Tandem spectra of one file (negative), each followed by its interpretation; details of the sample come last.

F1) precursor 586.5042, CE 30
540.500	4	C33H66NO4- (CH2O2 lost)
342.300	11	C20H40NO3-
329.288	3
328.285	100	C19H38NO3-
310.274	3
296.258	10	C18H34NO2-
286.274	3
280.262	6
225.222	4
200.859	4
100.040	3
84.045	14	C4H6NO-
Likely the lipid Cer 33:0;O3 (C33H67NO4, [M+HCOO]-). It comes off at 413 s.

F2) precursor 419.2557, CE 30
419.251	2
383.352	59
381.338	6
283.264	100	C18H35O2-
152.996	12	C3H6O5P-
Tentatively CPA(18:0/0:0), CCCCCCCCCCCCCCCCCC(=O)OCC1COP(=O)(O)O1 or a related isomer (C21H41O6P, [M-H]-). Likely class: Glycerophospholipids. The spectrum may be mixed. It comes off at 432 s.
Ranked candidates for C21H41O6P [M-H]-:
- CPA(18:0/0:0), CCCCCCCCCCCCCCCCCC(=O)OCC1COP(=O)(O)O1: 0.56
- none of these: 0.44

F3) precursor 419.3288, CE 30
384.356	3
383.352	100	C24H47O3- (HCl lost)
381.338	3
337.346	2
284.268	2
283.264	67	C18H35O2-
162.839	3
152.996	8
A weak lead: FA 24:0;O, C24H48O3, [M+Cl]-. This ion alone may not settle the call. It comes off at 437 s.

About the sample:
Sample origin: Mus musculus
Mass spectrometer: Thermo Orbitrap Exploris 120
Run details: strain: C57BL/6J; time: 8 weeks; treatment: sodium fluoride (gavage); dose: 24 mg/kg; extract: 80% methanol-water; material: ileal contents
Study: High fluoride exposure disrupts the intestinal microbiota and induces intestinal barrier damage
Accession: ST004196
